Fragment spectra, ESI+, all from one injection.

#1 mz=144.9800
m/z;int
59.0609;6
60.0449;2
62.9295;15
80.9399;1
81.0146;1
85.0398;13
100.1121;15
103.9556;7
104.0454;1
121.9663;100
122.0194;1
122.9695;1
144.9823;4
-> No confident match or formula. tR 275 s.

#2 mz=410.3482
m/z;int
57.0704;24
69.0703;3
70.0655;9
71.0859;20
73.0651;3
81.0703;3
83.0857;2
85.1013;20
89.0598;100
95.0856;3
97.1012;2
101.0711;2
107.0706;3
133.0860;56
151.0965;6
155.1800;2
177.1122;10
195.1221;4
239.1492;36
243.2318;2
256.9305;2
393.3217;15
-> [M+NH4]+ of C21H44O6; a weak lead is 2-[2-[2-[2-(2-undecoxyethoxy)ethoxy]ethoxy]ethoxy]ethanol, CCCCCCCCCCCOCCOCCOCCOCCOCCO or something close to it. Confidence 0.57. tR 280 s.
Candidates for C21H44O6 [M+NH4]+, with the chance of each: 2-[2-[2-[2-(2-undecoxyethoxy)ethoxy]ethoxy]ethoxy]ethanol, CCCCCCCCCCCOCCOCCOCCOCCOCCO (0.57); CC(C)CCCCCCCCOCCOCCOCCOCCOCCO (0.06); CCCCCCCC(C)CCOCCOCCOCCOCCOCCO (0.05); CCC(C)CCCCCCCOCCOCCOCCOCCOCCO (0.05); something else (0.27)
Annotated peaks: m/z 57.0704 C4H9+; m/z 71.0859 C5H11+; m/z 85.1013 C6H13+; m/z 151.0965 C6H15O4+; m/z 239.1492 C10H23O6+; m/z 393.3217 C21H45O6+

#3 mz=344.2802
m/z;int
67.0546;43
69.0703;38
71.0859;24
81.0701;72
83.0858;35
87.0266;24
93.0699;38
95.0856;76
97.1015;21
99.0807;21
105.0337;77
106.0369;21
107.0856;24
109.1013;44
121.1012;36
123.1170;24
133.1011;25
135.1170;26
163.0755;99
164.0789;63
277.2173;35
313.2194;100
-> C19H38NO4+; most likely C19H34O4 as [M+NH4]+. No structure assigned. Confidence 0.93. tR 274 s.
Annotated peaks: m/z 67.0546 C5H7+; m/z 69.0703 C5H9+; m/z 71.0859 C5H11+; m/z 81.0701 C6H9+; m/z 83.0858 C6H11+; m/z 93.0699 C7H9+; m/z 95.0856 C7H11+; m/z 97.1015 C7H13+; m/z 99.0807 C6H11O+; m/z 105.0337 C7H5O+; m/z 107.0856 C8H11+; m/z 109.1013 C8H13+; m/z 121.1012 C9H13+; m/z 123.1170 C9H15+; m/z 133.1011 C10H13+; m/z 135.1170 C10H15+; m/z 163.0755 C10H11O2+; m/z 277.2173 C18H29O2+

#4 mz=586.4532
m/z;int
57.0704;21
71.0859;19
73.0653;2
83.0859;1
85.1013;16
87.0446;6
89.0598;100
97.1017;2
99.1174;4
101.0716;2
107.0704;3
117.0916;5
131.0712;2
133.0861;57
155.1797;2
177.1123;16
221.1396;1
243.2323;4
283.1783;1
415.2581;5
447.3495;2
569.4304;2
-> [M+NH4]+ of C29H60O10; a weak lead is CCCCCCCCCCCOCCOCCOCCOCCOCCOCCOCCOCCOCCO or something close to it. Confidence 0.62. tR 278 s.
Candidates for C29H60O10 [M+NH4]+, with the chance of each: CCCCCCCCCCCOCCOCCOCCOCCOCCOCCOCCOCCOCCO (0.62); something else (0.38)
Annotated peaks: m/z 57.0704 C4H9+; m/z 71.0859 C5H11+; m/z 85.1013 C6H13+; m/z 87.0446 C4H7O2+; m/z 89.0598 C4H9O2+; m/z 117.0916 C6H13O2+; m/z 133.0861 C6H13O3+; m/z 177.1123 C8H17O4+

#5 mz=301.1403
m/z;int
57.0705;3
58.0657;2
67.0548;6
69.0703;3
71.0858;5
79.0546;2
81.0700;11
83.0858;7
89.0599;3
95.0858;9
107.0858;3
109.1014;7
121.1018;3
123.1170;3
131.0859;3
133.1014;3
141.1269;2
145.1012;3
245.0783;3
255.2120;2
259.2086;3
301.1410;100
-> Ion formula probably C16H22NaO4+. Confidence 0.57. tR 280 s.
Annotated peaks: m/z 57.0705 C4H9+; m/z 67.0548 C5H7+; m/z 69.0703 C5H9+; m/z 71.0858 C5H11+; m/z 79.0546 C6H7+; m/z 81.0700 C6H9+; m/z 83.0858 C6H11+; m/z 95.0858 C7H11+; m/z 107.0858 C8H11+; m/z 109.1014 C8H13+; m/z 121.1018 C9H13+; m/z 123.1170 C9H15+; m/z 131.0859 C10H11+; m/z 133.1014 C10H13+; m/z 141.1269 C9H17O+; m/z 145.1012 C11H13+; m/z 245.0783 C12H14NaO4+; m/z 301.1410 C16H22NaO4+ precursor

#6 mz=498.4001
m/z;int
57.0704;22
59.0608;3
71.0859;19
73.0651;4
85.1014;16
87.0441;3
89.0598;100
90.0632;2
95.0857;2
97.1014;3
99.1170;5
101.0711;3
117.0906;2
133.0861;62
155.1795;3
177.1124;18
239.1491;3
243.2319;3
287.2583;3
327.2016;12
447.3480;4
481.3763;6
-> [M+NH4]+ of C25H52O8; a weak lead is CCCCCCCCCCCOCCOCCOCCOCCOCCOCCOCCO or something close to it. Confidence 0.69. tR 279 s.
Candidates for C25H52O8 [M+NH4]+, with the chance of each: CCCCCCCCCCCOCCOCCOCCOCCOCCOCCOCCO (0.69); something else (0.31)
Annotated peaks: m/z 57.0704 C4H9+; m/z 71.0859 C5H11+; m/z 85.1014 C6H13+; m/z 89.0598 C4H9O2+; m/z 99.1170 C7H15+; m/z 133.0861 C6H13O3+; m/z 177.1124 C8H17O4+; m/z 327.2016 C14H31O8+; m/z 481.3763 C25H53O8+

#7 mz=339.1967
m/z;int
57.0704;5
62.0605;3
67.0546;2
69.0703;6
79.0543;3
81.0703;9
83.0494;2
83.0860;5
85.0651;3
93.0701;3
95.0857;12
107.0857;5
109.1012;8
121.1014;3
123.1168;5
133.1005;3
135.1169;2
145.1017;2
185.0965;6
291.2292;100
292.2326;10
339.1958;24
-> Ion formula probably C22H27O3+. A better scan would help confirm this. Some main peaks are unassigned, so the spectrum may be mixed. tR 270 s.

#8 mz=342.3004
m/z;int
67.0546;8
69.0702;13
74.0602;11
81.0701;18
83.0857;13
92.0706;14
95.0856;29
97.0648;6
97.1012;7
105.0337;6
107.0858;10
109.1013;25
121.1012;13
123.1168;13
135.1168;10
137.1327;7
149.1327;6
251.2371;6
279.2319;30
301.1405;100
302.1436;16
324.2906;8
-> C20H40NO3+; most likely C20H36O3 as [M+NH4]+. No structure assigned. Confidence 0.76. tR 280 s.
Annotated peaks: m/z 67.0546 C5H7+; m/z 69.0702 C5H9+; m/z 81.0701 C6H9+; m/z 83.0857 C6H11+; m/z 95.0856 C7H11+; m/z 97.0648 C6H9O+; m/z 97.1012 C7H13+; m/z 105.0337 C7H5O+; m/z 107.0858 C8H11+; m/z 109.1013 C8H13+; m/z 121.1012 C9H13+; m/z 123.1168 C9H15+; m/z 135.1168 C10H15+; m/z 137.1327 C10H17+; m/z 149.1327 C11H17+; m/z 251.2371 C17H31O+; m/z 279.2319 C18H31O2+; m/z 324.2906 C20H38NO2+

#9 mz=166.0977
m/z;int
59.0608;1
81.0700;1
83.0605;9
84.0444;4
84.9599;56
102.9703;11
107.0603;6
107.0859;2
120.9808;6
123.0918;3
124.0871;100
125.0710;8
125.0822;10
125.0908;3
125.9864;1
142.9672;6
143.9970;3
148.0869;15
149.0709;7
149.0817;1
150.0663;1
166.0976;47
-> Ion formula probably C8H12N3O+. Confidence 0.68. tR 276 s.
Candidates for C8H11N3O [M+H]+, with the chance of each: N-(4,6-dimethylpyrimidin-2-yl)acetamide, CC(=O)Nc1nc(C)cc(C)n1 (0.04); 1-(4,6-dimethyl-1,3,5-triazin-2-yl)propan-2-one, CC(=O)Cc1nc(C)nc(C)n1 (0.03); N-(2,6-dimethylpyrimidin-4-yl)acetamide, CC(=O)Nc1cc(C)nc(C)n1 (in silico) (0.03); something else (0.90)
Annotated peaks: m/z 83.0605 C4H7N2+; m/z 107.0603 C6H7N2+; m/z 124.0871 C6H10N3+; m/z 125.0710 C6H9N2O+; m/z 148.0869 C8H10N3+; m/z 149.0709 C8H9N2O+; m/z 166.0976 C8H12N3O+ precursor

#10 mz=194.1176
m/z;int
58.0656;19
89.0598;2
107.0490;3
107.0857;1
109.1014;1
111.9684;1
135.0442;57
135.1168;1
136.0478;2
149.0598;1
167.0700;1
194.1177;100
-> C11H16NO2+; most likely C11H16NO2 as [M]+. No structure assigned. Confidence 0.88. tR 278 s.
Candidates for C11H16NO2 [M]+, with the chance of each: (4-carboxyphenyl)methyl-trimethylazanium, C[N+](C)(C)Cc1ccc(C(=O)O)cc1 (0.57); (3-carboxyphenyl)methyl-trimethylazanium, C[N+](C)(C)Cc1cccc(C(=O)O)c1 (0.06); something else (0.37)
Annotated peaks: m/z 58.0656 C3H8N+; m/z 107.0490 C7H7O+; m/z 135.0442 C8H7O2+; m/z 194.1177 C11H16NO2+ precursor

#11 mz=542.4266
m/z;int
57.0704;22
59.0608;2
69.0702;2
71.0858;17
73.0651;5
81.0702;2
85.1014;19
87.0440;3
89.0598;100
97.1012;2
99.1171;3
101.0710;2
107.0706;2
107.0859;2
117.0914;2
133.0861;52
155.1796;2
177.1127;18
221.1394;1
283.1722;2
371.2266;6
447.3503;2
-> [M+NH4]+ of C27H56O9; a weak lead is CCCCCCCCCCCOCCOCCOCCOCCOCCOCCOCCOCCO or something close to it. Confidence 0.60. tR 279 s.
Candidates for C27H56O9 [M+NH4]+, with the chance of each: CCCCCCCCCCCOCCOCCOCCOCCOCCOCCOCCOCCO (0.60); something else (0.40)
Annotated peaks: m/z 57.0704 C4H9+; m/z 71.0858 C5H11+; m/z 73.0651 C4H9O+; m/z 85.1014 C6H13+; m/z 89.0598 C4H9O2+; m/z 133.0861 C6H13O3+; m/z 177.1127 C8H17O4+; m/z 371.2266 C16H35O9+

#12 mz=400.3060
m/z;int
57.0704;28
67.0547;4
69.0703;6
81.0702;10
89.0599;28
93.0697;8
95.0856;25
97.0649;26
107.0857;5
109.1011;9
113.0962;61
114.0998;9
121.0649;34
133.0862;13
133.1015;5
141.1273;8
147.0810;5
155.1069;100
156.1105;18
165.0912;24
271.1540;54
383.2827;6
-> Ion formula probably C22H42NO5+. A better scan would help confirm this. Confidence 0.84. tR 270 s.
Annotated peaks: m/z 57.0704 C4H9+; m/z 67.0547 C5H7+; m/z 69.0703 C5H9+; m/z 81.0702 C6H9+; m/z 93.0697 C7H9+; m/z 95.0856 C7H11+; m/z 97.0649 C6H9O+; m/z 107.0857 C8H11+; m/z 109.1011 C8H13+; m/z 113.0962 C7H13O+; m/z 121.0649 C8H9O+; m/z 133.1015 C10H13+; m/z 141.1273 C9H17O+; m/z 147.0810 C10H11O+; m/z 155.1069 C9H15O2+; m/z 165.0912 C10H13O2+; m/z 271.1540 C14H23O5+

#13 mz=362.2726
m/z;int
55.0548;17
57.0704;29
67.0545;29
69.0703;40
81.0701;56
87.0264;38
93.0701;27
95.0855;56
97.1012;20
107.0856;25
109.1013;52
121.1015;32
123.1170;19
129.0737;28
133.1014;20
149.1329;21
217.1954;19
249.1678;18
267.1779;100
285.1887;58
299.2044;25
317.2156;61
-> C19H40NO3S+; most likely C19H36O3S as [M+NH4]+. No structure assigned. Confidence 0.77. tR 270 s.
Annotated peaks: m/z 55.0548 C4H7+; m/z 57.0704 C4H9+; m/z 67.0545 C5H7+; m/z 69.0703 C5H9+; m/z 81.0701 C6H9+; m/z 87.0264 C4H7S+; m/z 93.0701 C7H9+; m/z 95.0855 C7H11+; m/z 97.1012 C7H13+; m/z 107.0856 C8H11+; m/z 109.1013 C8H13+; m/z 121.1015 C9H13+; m/z 123.1170 C9H15+; m/z 129.0737 C7H13S+; m/z 133.1014 C10H13+; m/z 149.1329 C11H17+; m/z 217.1954 C16H25+; m/z 249.1678 C16H25S+; m/z 267.1779 C16H27OS+; m/z 285.1887 C16H29O2S+; m/z 299.2044 C17H31O2S+; m/z 317.2156 C17H33O3S+

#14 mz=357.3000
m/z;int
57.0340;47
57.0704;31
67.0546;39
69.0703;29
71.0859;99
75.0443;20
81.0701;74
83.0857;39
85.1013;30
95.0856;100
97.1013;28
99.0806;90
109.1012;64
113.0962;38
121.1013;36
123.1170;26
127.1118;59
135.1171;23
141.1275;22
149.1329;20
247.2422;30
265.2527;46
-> C21H41O4+; most likely C21H40O4 as [M+H]+. No structure assigned. Confidence 0.96. tR 272 s.
Annotated peaks: m/z 57.0340 C3H5O+; m/z 57.0704 C4H9+; m/z 67.0546 C5H7+; m/z 69.0703 C5H9+; m/z 71.0859 C5H11+; m/z 75.0443 C3H7O2+; m/z 81.0701 C6H9+; m/z 83.0857 C6H11+; m/z 85.1013 C6H13+; m/z 95.0856 C7H11+; m/z 97.1013 C7H13+; m/z 99.0806 C6H11O+; m/z 109.1012 C8H13+; m/z 113.0962 C7H13O+; m/z 121.1013 C9H13+; m/z 123.1170 C9H15+; m/z 127.1118 C8H15O+; m/z 135.1171 C10H15+; m/z 141.1275 C9H17O+; m/z 149.1329 C11H17+; m/z 247.2422 C18H31+; m/z 265.2527 C18H33O+

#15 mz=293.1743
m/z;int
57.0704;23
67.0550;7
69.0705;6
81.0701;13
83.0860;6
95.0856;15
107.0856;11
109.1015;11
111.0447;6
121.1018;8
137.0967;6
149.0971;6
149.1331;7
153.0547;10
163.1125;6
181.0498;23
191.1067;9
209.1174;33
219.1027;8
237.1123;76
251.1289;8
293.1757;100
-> C17H25O4+; most likely C17H24O4 as [M+H]+. No structure assigned. A better scan would help confirm this. Confidence 0.78. tR 272 s.
Annotated peaks: m/z 57.0704 C4H9+; m/z 67.0550 C5H7+; m/z 69.0705 C5H9+; m/z 81.0701 C6H9+; m/z 83.0860 C6H11+; m/z 95.0856 C7H11+; m/z 107.0856 C8H11+; m/z 109.1015 C8H13+; m/z 111.0447 C6H7O2+; m/z 121.1018 C9H13+; m/z 137.0967 C9H13O+; m/z 149.0971 C10H13O+; m/z 149.1331 C11H17+; m/z 153.0547 C8H9O3+; m/z 163.1125 C11H15O+; m/z 181.0498 C9H9O4+; m/z 191.1067 C12H15O2+; m/z 209.1174 C12H17O3+; m/z 219.1027 C13H15O3+; m/z 237.1123 C13H17O4+; m/z 251.1289 C14H19O4+; m/z 293.1757 C17H25O4+ precursor

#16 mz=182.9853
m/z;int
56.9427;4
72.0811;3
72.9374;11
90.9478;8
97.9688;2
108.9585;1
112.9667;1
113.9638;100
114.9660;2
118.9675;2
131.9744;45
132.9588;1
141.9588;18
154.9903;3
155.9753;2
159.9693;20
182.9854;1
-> Reads as inorganic or metal-containing ion. Confidence 0.80. tR 277 s.

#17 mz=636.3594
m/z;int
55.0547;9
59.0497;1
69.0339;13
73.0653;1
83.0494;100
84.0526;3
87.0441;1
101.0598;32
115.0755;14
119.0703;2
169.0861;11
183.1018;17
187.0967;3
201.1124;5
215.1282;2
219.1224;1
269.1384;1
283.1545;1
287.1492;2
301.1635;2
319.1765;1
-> C30H54NO13+; most likely C30H50O13 as [M+NH4]+. No structure assigned. Confidence 0.82. tR 273 s.
Annotated peaks: m/z 55.0547 C4H7+; m/z 69.0339 C4H5O+; m/z 83.0494 C5H7O+; m/z 101.0598 C5H9O2+; m/z 115.0755 C6H11O2+; m/z 169.0861 C9H13O3+; m/z 183.1018 C10H15O3+; m/z 201.1124 C10H17O4+

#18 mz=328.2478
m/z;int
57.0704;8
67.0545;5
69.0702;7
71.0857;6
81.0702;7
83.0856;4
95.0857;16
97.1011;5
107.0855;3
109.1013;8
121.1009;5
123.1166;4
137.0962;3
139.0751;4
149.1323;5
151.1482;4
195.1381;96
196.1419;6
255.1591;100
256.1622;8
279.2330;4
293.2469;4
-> C18H34NO4+; most likely C18H30O4 as [M+NH4]+. No structure assigned. Confidence 0.87. tR 279 s.
Annotated peaks: m/z 57.0704 C4H9+; m/z 67.0545 C5H7+; m/z 69.0702 C5H9+; m/z 71.0857 C5H11+; m/z 81.0702 C6H9+; m/z 83.0856 C6H11+; m/z 95.0857 C7H11+; m/z 97.1011 C7H13+; m/z 109.1013 C8H13+; m/z 121.1009 C9H13+; m/z 123.1166 C9H15+; m/z 149.1323 C11H17+; m/z 195.1381 C12H19O2+; m/z 255.1591 C14H23O4+

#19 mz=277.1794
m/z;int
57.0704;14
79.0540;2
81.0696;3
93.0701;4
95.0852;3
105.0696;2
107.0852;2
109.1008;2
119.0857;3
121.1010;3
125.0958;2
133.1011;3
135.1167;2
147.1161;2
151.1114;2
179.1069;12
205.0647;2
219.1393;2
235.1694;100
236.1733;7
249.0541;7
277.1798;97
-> C17H25O3+; most likely C17H24O3 as [M+H]+. No structure assigned. Confidence 0.73. tR 271 s.
Candidates for C17H24O3 [M+H]+, with the chance of each: (2,6-ditert-butyl-4-formylphenyl) acetate, CC(=O)Oc1c(C(C)(C)C)cc(C=O)cc1C(C)(C)C (0.37); (3,6-ditert-butyl-2-formylphenyl) acetate, CC(=O)Oc1c(C(C)(C)C)ccc(C(C)(C)C)c1C=O (0.05); (2,4-ditert-butyl-6-formylphenyl) acetate, CC(=O)Oc1c(C=O)cc(C(C)(C)C)cc1C(C)(C)C (0.04); something else (0.54)
Annotated peaks: m/z 57.0704 C4H9+; m/z 179.1069 C11H15O2+; m/z 235.1694 C15H23O2+; m/z 277.1798 C17H25O3+ precursor

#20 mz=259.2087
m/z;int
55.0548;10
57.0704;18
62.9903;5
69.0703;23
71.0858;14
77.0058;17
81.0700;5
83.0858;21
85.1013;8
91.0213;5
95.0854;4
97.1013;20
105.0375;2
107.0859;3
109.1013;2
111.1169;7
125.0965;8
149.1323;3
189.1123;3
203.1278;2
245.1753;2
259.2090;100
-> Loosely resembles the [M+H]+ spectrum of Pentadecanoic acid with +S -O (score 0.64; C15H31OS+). Ranked ion formulas (unconfirmed): C15H31OS+ (91% of fragment height). If right, neutral C15H30OS, [M+H]+. If C15H31OS+: fragments: 125.0965 C8H13O+, 111.1169 C8H15+, 109.1013 C8H13+, 107.0859 C8H11+, 105.0375 C4H9OS+, 97.1013 C7H13+, 95.0854 C7H11+, 91.0213 C3H7OS+, 85.1013 C6H13+, 83.0858 C6H11+, 81.0700 C6H9+, 77.0058 C2H5OS+, 71.0858 C5H11+, 69.0703 C5H9+, 62.9903 CH3OS+, 57.0704 C4H9+, 55.0548 C4H7+. tR 271 s.

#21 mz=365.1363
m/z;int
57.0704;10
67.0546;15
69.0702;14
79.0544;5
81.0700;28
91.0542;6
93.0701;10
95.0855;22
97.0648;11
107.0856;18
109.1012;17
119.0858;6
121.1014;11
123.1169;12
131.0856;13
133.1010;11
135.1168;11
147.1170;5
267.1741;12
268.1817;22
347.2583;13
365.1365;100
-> Ion formula probably C20H22NaO5+. Confidence 0.63. tR 275 s.
Annotated peaks: m/z 57.0704 C4H9+; m/z 67.0546 C5H7+; m/z 69.0702 C5H9+; m/z 79.0544 C6H7+; m/z 81.0700 C6H9+; m/z 91.0542 C7H7+; m/z 93.0701 C7H9+; m/z 95.0855 C7H11+; m/z 97.0648 C6H9O+; m/z 107.0856 C8H11+; m/z 109.1012 C8H13+; m/z 119.0858 C9H11+; m/z 121.1014 C9H13+; m/z 123.1169 C9H15+; m/z 131.0856 C10H11+; m/z 133.1010 C10H13+; m/z 135.1168 C10H15+; m/z 147.1170 C11H15+; m/z 365.1365 C20H22NaO5+ precursor

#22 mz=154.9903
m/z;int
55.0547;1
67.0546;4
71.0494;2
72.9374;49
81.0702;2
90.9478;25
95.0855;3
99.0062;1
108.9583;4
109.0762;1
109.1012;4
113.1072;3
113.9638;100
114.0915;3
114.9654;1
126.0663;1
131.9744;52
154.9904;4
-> Reads as inorganic or metal-containing ion. Confidence 0.80. tR 277 s.

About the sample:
Source given for the study: environmental samples
Acquired on: Q Exactive
Preparation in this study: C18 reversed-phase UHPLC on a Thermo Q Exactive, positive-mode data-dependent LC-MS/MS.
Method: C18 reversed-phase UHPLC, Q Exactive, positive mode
Data set: EMP 500 Metabolomics
